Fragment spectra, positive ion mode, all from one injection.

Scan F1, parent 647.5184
307.231 2
319.221 1
331.224 10
332.226 8
333.237 4 C19H34NaO3+
334.237 1
335.161 2
335.253 100 C19H36NaO3+
336.166 1
336.257 23
337.239 3
337.266 4
Identity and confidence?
Ion formula probably C38H72NaO6+. A better scan would help confirm this. Confidence 0.83. Eluted at 7.0 min.

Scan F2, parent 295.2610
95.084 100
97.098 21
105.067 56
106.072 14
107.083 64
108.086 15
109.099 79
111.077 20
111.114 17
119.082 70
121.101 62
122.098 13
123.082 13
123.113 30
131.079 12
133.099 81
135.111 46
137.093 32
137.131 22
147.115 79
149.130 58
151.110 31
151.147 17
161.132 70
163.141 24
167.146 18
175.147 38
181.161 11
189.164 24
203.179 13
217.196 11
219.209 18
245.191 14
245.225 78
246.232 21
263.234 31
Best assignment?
Ion formula probably C19H35O2+. A better scan would help confirm this. Some main peaks are unassigned, so the spectrum may be mixed. Eluted at 7.0 min.

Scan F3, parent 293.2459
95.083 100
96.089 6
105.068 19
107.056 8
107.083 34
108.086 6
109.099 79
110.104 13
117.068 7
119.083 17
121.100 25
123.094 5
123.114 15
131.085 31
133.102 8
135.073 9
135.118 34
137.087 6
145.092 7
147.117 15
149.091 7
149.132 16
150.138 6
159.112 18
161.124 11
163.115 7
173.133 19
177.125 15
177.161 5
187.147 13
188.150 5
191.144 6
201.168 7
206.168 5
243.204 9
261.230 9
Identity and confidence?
The ion is C19H33O2+. A better scan would help confirm this. Some main peaks are unassigned, so the spectrum may be mixed. Eluted at 6.8 min.

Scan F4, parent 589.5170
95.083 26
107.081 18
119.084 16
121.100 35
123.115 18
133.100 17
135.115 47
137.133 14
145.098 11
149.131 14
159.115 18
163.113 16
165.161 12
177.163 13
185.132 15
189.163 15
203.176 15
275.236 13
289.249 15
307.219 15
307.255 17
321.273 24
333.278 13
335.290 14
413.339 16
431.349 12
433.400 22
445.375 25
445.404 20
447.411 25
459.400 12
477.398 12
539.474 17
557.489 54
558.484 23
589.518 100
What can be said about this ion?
Ion formula probably C38H69O4+. Eluted at 7.0 min.

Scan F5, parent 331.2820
95.084 100 C7H11+
96.086 8
97.088 4
97.100 9 C7H13+
99.115 4
109.100 71 C8H13+
110.104 7
111.107 4
117.072 5
120.093 4
121.103 5
123.084 4
123.117 17 C9H15+
131.082 9
133.099 6
137.128 11
138.138 4
139.118 4
141.068 6
145.102 5 C11H13+
159.113 5
161.132 5 C12H17+
165.154 8
171.123 6
173.113 4
189.123 4
215.170 4
222.217 4
239.230 7
241.164 4
257.238 16
258.243 4
275.257 7 C16H35O3+ loss of C3H4O
313.208 5
313.275 33 C19H37O3+ loss of H2O
314.274 5
What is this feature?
Ion C19H39O4+, likely [M+H]+ of C19H38O4; structure open. Confidence 0.87. Eluted at 7.1 min.

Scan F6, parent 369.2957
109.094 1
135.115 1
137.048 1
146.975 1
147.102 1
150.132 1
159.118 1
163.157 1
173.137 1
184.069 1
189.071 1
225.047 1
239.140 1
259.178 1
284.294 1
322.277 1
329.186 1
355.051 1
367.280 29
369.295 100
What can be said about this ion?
Reads as siloxane background ion. A better scan would help confirm this. Confidence 0.93. Eluted at 7.1 min.

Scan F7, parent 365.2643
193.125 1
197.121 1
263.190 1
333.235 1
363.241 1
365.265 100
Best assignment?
Ion formula probably C22H37O4+. A better scan would help confirm this. Eluted at 7.1 min.

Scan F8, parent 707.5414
353.264 11 C19H38NaO4+
354.268 2
365.264 100 C20H38NaO4+
366.267 21
367.277 7
379.279 9 C21H40NaO4+
380.281 1
What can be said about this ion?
Ion formula probably C40H76NaO8+. A better scan would help confirm this. Confidence 0.72. Eluted at 7.1 min.

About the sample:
Source given for the study: animalia
Acquired on: maXis
Preparation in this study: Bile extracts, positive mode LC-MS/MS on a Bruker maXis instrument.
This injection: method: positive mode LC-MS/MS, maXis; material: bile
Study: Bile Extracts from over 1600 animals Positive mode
Keywords: Bile Acids, Animals, Bile Salts
Repository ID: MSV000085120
